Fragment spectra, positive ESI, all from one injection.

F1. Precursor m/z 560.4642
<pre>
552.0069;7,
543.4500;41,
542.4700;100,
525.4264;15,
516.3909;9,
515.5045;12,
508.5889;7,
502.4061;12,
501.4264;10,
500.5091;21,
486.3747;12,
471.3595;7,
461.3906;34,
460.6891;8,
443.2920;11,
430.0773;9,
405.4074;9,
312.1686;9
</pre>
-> Ion formula probably C35H62NO4+. A better scan would help confirm this. Elutes at 5357 s.

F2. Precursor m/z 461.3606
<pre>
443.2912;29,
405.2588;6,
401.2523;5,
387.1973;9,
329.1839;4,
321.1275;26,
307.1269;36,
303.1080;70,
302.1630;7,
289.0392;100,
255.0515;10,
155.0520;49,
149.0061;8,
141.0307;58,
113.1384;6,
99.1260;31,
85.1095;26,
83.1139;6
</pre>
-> The ion is C29H49O4+. A better scan would help confirm this. Some main peaks are unassigned, so the spectrum may be mixed. Elutes at 5353 s.

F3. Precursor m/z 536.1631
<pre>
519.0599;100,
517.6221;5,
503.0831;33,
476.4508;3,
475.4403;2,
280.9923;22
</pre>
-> Likely siloxane background ion. A better scan would help confirm this. (p = 0.93). Elutes at 5363 s.

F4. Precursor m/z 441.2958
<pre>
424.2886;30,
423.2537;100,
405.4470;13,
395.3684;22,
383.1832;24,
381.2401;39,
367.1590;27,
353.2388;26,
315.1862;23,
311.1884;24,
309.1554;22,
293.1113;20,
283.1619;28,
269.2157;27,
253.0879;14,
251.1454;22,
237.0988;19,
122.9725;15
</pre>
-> Ion formula probably C26H42NaO4+. A better scan would help confirm this. Some main peaks are unassigned, so the spectrum may be mixed. Elutes at 5386 s.

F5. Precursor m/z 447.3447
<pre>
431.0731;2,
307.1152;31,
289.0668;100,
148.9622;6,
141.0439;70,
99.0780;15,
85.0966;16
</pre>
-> Ion formula probably C28H47O4+. A better scan would help confirm this. Some main peaks are unassigned, so the spectrum may be mixed. Elutes at 5390 s.

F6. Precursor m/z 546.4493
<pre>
529.4008;34,
528.3953;24,
511.3485;5,
510.3110;3,
501.3455;2,
486.4605;5,
483.4618;3,
470.3835;2,
461.2834;5,
458.4448;3,
447.3327;100 "C27H45NO4+•",
235.1451;2
</pre>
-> Ion formula probably C34H60NO4+. A better scan would help confirm this. (p = 0.78). Elutes at 5369 s.

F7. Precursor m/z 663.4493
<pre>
663.4543;3 "precursor",
607.3885;16 "C38H56O4P+ (C4H8 lost)",
551.3260;63 "C34H48O4P+",
495.2638;100 "C30H40O4P+",
469.3258;2,
439.2016;14 "C26H32O4P+",
427.0620;4,
217.0170;3
</pre>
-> Likely Tris(2,4-di-tert-butylphenyl)phosphate, CC(C)(C)c1ccc(OP(=O)(Oc2ccc(C(C)(C)C)cc2C(C)(C)C)Oc2ccc(C(C)(C)C)cc2C(C)(C)C)c(C(C)(C)C)c1 (C42H63O4P, [M+H]+). Class: Organic phosphoric acids and derivatives. (p = 0.80). Elutes at 5391 s.
Chance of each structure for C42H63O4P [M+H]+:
- 0.80 Tris(2,4-di-tert-butylphenyl)phosphate, CC(C)(C)c1ccc(OP(=O)(Oc2ccc(C(C)(C)C)cc2C(C)(C)C)Oc2ccc(C(C)(C)C)cc2C(C)(C)C)c(C(C)(C)C)c1
- 0.04 tris(3,5-ditert-butylphenyl) phosphate, CC(C)(C)c1cc(OP(=O)(Oc2cc(C(C)(C)C)cc(C(C)(C)C)c2)Oc2cc(C(C)(C)C)cc(C(C)(C)C)c2)cc(C(C)(C)C)c1
- 0.16 other

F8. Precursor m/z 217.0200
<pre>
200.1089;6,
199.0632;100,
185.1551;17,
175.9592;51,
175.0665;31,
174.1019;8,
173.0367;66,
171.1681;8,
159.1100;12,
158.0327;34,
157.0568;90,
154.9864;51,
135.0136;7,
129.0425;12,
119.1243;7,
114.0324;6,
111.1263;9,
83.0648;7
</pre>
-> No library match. No confident formula. Elutes at 5361 s.

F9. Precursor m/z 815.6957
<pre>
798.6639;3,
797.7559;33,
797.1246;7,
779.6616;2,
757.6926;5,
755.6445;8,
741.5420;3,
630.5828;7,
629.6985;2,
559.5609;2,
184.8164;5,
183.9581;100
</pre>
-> Ion formula probably C47H96N2O6P+. A better scan would help confirm this. Some main peaks are unassigned, so the spectrum may be mixed. Elutes at 5349 s.

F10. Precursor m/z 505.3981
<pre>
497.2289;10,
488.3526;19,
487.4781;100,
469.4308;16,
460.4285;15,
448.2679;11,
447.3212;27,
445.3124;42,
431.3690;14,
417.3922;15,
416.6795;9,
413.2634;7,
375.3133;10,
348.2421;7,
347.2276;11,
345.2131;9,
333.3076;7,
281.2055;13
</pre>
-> Ion formula probably C30H53N2O4+. A better scan would help confirm this. Some main peaks are unassigned, so the spectrum may be mixed. Elutes at 5368 s.

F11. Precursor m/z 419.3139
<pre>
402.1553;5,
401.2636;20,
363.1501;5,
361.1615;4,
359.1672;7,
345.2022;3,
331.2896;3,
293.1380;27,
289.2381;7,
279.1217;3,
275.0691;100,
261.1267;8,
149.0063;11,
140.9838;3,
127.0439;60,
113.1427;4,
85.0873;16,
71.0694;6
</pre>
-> Ion formula probably C26H43O4+. A better scan would help confirm this. Some main peaks are unassigned, so the spectrum may be mixed. Elutes at 5355 s.

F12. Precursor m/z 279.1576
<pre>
261.2187;27,
221.1139;29,
219.0560;16,
201.0453;22,
149.1322;15 "C11H17+",
149.0226;100 "C8H5O3+",
137.1314;14 "C10H17+",
137.0955;38 "C9H13O+",
135.1164;20 "C10H15+",
133.1008;13 "C10H13+",
123.1165;26 "C9H15+",
123.0804;22 "C8H11O+",
121.1008;35 "C9H13+",
119.0854;13 "C9H11+",
116.9676;22,
109.1008;33 "C8H13+",
107.0850;19 "C8H11+",
95.0851;34 "C7H11+"
</pre>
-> Ion C16H23O4+, likely [M+H]+ of C16H22O4; structure open. (p = 0.71). Elutes at 5376 s.
Chance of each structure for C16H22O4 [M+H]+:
- 0.09 Dibutyl phthalate, CCCCOC(=O)c1ccccc1C(=O)OCCCC
- 0.03 Diisobutyl phthalate, CC(C)COC(=O)c1ccccc1C(=O)OCC(C)C
- 0.88 other

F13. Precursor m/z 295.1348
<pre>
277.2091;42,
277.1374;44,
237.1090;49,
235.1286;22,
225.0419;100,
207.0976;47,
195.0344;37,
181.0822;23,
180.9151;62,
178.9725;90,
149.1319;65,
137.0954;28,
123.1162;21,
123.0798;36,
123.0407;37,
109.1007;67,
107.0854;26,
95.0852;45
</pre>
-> Likely siloxane background ion. A better scan would help confirm this. (p = 0.93). Elutes at 5372 s.

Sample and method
Source: Mus musculus
MS platform: LTQ Orbitrap Velos
Material: lung
Time: 1 days
Method: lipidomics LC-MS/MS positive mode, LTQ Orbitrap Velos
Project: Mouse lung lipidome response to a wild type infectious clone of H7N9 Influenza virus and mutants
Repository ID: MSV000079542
